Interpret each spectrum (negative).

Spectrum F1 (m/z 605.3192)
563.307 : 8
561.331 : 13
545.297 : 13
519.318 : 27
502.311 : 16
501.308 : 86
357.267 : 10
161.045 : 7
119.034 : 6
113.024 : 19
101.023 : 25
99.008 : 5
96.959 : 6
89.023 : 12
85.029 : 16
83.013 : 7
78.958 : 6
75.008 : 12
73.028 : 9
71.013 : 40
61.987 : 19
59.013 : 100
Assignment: Precursor loses CO2 to 561.331, C3H2O3 to 519.318. Energy setting: 27.5.

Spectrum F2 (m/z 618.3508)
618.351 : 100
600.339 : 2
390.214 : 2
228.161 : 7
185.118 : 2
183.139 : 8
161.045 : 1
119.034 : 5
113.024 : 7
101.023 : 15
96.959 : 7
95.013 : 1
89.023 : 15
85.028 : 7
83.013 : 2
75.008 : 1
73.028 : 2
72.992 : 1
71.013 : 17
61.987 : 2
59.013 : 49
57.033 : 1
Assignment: No confident match or formula. Energy setting: 27.5.

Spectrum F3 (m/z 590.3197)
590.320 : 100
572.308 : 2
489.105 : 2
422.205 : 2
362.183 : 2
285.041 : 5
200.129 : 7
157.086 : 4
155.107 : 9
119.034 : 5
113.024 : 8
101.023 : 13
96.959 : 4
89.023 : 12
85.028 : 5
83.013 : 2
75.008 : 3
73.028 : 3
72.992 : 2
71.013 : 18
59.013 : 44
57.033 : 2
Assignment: Not annotated. Energy setting: 27.5.

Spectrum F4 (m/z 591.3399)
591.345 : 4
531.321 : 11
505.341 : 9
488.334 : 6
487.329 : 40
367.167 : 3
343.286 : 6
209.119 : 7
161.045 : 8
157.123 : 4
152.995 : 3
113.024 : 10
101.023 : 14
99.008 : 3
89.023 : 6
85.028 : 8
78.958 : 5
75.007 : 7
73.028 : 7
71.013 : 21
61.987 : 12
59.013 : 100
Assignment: Precursor loses C2H4O2 to 531.321. Tentative formulas, best first: C30H47N4O8-, score 0.11. Energy setting: 27.5.

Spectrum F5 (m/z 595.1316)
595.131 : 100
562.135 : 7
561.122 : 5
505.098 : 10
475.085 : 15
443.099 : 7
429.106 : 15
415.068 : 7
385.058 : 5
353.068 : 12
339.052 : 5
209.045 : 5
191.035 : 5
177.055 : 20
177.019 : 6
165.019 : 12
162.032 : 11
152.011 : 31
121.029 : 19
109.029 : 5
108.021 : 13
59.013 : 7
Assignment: Precursor loses C6H12O6 to 415.068. Small ions: 108.021 C4H2N3O-. Energy setting: 27.5.

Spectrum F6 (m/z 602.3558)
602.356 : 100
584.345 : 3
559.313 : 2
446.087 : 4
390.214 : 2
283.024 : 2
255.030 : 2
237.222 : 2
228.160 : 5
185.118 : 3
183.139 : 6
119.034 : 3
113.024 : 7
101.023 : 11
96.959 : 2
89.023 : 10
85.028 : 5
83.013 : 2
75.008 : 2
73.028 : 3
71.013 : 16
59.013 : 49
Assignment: No annotation. Energy setting: 27.5.

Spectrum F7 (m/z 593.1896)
431.135 : 10 (C22H23O9-)
389.125 : 5 (C20H21O8-)
228.075 : 7
227.071 : 100 (C14H11O3-)
185.061 : 10 (C12H9O2-)
183.081 : 2
159.081 : 2
143.050 : 5
Assignment: Best ion formula, uncertain: C28H33O14-. (p = 0.51). Energy setting: 27.5.

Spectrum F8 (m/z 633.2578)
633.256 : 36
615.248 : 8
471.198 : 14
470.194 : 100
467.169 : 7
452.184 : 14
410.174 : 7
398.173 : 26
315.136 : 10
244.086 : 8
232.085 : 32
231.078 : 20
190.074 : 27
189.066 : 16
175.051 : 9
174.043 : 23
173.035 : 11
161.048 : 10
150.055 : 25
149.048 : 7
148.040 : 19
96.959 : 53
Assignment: Small ions: 174.043 C7H4N5O-, 149.048 C6H5N4O-. Energy setting: 27.5.

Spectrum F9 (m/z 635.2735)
635.272 : 32 (precursor)
618.266 : 19
617.262 : 100 (C33H37N4O8- (loss of H2O))
575.252 : 36 (C31H35N4O7- (loss of C2H4O2))
453.190 : 11 (C21H29N2O9-)
315.135 : 9 (C17H19N2O4-)
313.120 : 18 (C17H17N2O4-)
303.135 : 26 (C16H19N2O4-)
301.120 : 9 (C16H17N2O4-)
273.125 : 9 (C15H17N2O3-)
269.130 : 58 (C16H17N2O2-)
255.114 : 23 (C15H15N2O2-)
242.105 : 10
241.098 : 38 (C14H13N2O2-)
227.083 : 24 (C13H11N2O2-)
226.124 : 19 (C15H16NO-)
164.071 : 9 (C9H10NO2-)
162.055 : 10
146.060 : 10 (C7H6N4-•)
140.071 : 17 (C5H8N4O-•)
134.060 : 11 (C6H6N4-•)
122.060 : 9
Assignment: Best ion formula, uncertain: C33H39N4O9-. (p = 0.77). Energy setting: 27.5.

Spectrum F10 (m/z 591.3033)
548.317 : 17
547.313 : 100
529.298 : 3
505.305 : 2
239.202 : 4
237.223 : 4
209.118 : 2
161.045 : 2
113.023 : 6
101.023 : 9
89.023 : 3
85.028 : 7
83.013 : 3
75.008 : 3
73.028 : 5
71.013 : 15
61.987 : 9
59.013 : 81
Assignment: Precursor loses CO2 to 547.313. Tentative formulas, best first: C29H43N4O9-, score 0.10. Energy setting: 27.5.

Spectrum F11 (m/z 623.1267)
623.127 : 13 (precursor)
327.051 : 5 (C17H11O7-)
286.044 : 8
285.041 : 100 (C15H9O6-)
284.033 : 3
199.040 : 2
175.040 : 2
151.003 : 4
133.029 : 7
107.013 : 2
71.013 : 3
Assignment: Tentatively Luteolin 7-glucuronide-3'-glucoside, O=C(O)C1OC(Oc2cc(O)c3c(=O)cc(-c4ccc(O)c(OC5OC(CO)C(O)C(O)C5O)c4)oc3c2)C(O)C(O)C1O or a related isomer (C27H28O17, [M-H]-). Class: Flavonoids. (p = 0.53). Energy setting: 27.5.
Structure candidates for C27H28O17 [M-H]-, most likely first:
  Luteolin 4'-glucoside 7-galacturonide, O=C(O)C1OC(Oc2cc(O)c3c(=O)cc(-c4ccc(OC5OC(CO)C(O)C(O)C5O)c(O)c4)oc3c2)C(O)C(O)C1O 0.30
  O=C(O)C1OC(Oc2cc(-c3cc(=O)c4c(O)cc(OC5OC(CO)C(O)C(O)C5O)cc4o3)ccc2O)C(O)C(O)C1O 0.14
  Luteolin 7-glucuronide-3'-glucoside, O=C(O)C1OC(Oc2cc(O)c3c(=O)cc(-c4ccc(O)c(OC5OC(CO)C(O)C(O)C5O)c4)oc3c2)C(O)C(O)C1O 0.09
  none of these 0.47

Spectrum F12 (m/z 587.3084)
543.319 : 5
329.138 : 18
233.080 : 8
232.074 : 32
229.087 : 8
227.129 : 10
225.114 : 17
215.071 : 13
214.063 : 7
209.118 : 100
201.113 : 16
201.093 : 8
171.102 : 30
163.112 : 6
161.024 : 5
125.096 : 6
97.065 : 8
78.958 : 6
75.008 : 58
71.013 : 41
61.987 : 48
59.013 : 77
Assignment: Tentative formulas, best first: C30H43N4O8-, score 0.10. Energy setting: 27.5.

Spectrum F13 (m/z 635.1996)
591.343 : 13
543.154 : 4
446.086 : 16 (C21H18O11-•)
414.128 : 11
413.125 : 92 (C22H21O8-)
387.239 : 5
382.102 : 12
381.099 : 100 (C21H17O7-)
311.223 : 5
284.031 : 6
283.025 : 28
256.034 : 5
255.030 : 59
209.118 : 5 (C12H17O3-)
171.102 : 9 (C9H15O3-)
113.024 : 2
101.023 : 3
96.959 : 3
75.008 : 10
71.013 : 5
61.987 : 3
59.013 : 29
Assignment: Best ion formula, uncertain: C30H35O15-. (p = 0.84). Energy setting: 27.5.

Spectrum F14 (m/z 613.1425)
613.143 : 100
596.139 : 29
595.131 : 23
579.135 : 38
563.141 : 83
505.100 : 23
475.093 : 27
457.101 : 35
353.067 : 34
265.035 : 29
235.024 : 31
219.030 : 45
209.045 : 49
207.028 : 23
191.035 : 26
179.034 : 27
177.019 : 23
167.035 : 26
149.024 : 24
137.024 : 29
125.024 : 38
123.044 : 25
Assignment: Tentative formulas, best first: C20H30N4O16P-, score 0.08. Energy setting: 27.5.

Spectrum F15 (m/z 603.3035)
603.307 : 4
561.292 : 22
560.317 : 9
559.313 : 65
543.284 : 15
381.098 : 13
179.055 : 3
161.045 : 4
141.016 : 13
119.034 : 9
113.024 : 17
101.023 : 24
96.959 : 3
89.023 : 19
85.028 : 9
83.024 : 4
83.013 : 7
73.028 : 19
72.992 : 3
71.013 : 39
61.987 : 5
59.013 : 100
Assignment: Precursor loses CO2 to 559.313, C2H4O2 to 543.284. Energy setting: 27.5.

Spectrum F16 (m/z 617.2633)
617.262 : 27 (precursor)
455.202 : 14
454.199 : 100 (C24H28N3O6-)
436.189 : 21 (C24H26N3O5-)
382.177 : 27 (C21H24N3O4-)
299.141 : 12 (C17H19N2O3-)
244.083 : 11 (C10H14NO6-)
232.085 : 36 (C12H12N2O3-•)
231.077 : 15 (C12H11N2O3-)
227.129 : 11 (C12H19O4-)
209.118 : 36 (C12H17O3-)
190.074 : 32 (C10H10N2O2-•)
189.067 : 10 (C10H9N2O2-)
174.043 : 26 (C9H6N2O2-•)
171.102 : 45 (C9H15O3-)
150.055 : 23
148.040 : 23
101.023 : 10
96.959 : 11
75.008 : 79
71.013 : 16
59.013 : 35
Assignment: Best ion formula, uncertain: C33H37N4O8-. (p = 0.59). Energy setting: 27.5.

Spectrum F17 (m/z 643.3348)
445.209 : 2
433.209 : 2
253.093 : 8 (C9H17O8-)
235.082 : 2
227.129 : 14 (C12H19O4-)
210.122 : 6
209.118 : 100 (C12H17O3-)
198.121 : 4
197.118 : 68 (C11H17O3-)
169.123 : 4
165.128 : 2
163.112 : 4
101.023 : 2
89.023 : 2
83.049 : 5
71.013 : 3
59.013 : 4
Assignment: Ion C32H51O13-, likely [M-H]- of C32H52O13; structure open. (p = 0.72). Energy setting: 27.5.

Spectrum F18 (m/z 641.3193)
641.319 : 35 (precursor)
624.311 : 5
623.308 : 26 (C32H47O12- (loss of H2O))
461.204 : 10 (C21H33O11-)
443.193 : 4 (C21H31O10-)
405.230 : 5 (C23H33O6-)
387.218 : 12 (C23H31O5-)
369.207 : 5 (C23H29O4-)
359.223 : 4 (C22H31O4-)
253.093 : 9 (C9H17O8-)
225.113 : 35 (C12H17O4-)
208.107 : 4
207.102 : 65 (C12H15O3-)
198.121 : 5
197.118 : 100 (C11H17O3-)
169.123 : 9
163.112 : 13 (C11H15O-)
109.065 : 25
101.023 : 6
97.029 : 6
71.013 : 8
59.013 : 12
Assignment: Ion C32H49O13-, likely [M-H]- of C32H50O13; structure open. (p = 0.76). Energy setting: 27.5.

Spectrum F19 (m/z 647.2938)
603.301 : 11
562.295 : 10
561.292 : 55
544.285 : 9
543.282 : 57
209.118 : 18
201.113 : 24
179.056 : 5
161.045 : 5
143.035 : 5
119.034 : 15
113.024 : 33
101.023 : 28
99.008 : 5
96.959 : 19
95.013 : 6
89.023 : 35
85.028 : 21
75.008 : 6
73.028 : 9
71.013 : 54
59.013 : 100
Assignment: Tentative formulas, best first: C31H43N4O11-, score 0.08. Energy setting: 27.5.

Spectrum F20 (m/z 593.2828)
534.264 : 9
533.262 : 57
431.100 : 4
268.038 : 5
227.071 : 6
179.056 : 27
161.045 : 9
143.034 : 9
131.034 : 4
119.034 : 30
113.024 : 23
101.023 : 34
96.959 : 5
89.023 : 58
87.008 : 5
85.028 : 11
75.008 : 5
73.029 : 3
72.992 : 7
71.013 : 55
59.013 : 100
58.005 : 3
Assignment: Precursor loses C2H4O2 to 533.262. Tentative formulas, best first: C28H41N4O10-, score 0.11. Energy setting: 27.5.

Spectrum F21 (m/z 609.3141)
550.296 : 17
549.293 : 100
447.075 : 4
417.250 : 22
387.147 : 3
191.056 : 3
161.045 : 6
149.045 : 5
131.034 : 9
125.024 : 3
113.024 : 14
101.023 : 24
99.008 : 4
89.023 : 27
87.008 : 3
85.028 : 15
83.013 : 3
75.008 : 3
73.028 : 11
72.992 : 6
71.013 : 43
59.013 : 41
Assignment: Precursor loses C2H4O2 to 549.293. Tentative formulas, best first: C29H45N4O10-, score 0.12. Energy setting: 27.5.

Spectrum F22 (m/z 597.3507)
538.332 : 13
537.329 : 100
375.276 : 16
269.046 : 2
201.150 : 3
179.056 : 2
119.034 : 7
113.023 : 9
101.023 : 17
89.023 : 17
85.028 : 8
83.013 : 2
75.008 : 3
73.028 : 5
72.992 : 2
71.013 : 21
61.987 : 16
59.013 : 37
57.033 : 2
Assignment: Tentative formulas, best first: C29H49N4O9-, score 0.13. Energy setting: 27.5.

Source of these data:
Species named by the depositors: Causonis japonica
Acquired on: Q Exactive
Data set: Reference metabolome of Causonis japonica, several tissues, redundant spectra removed
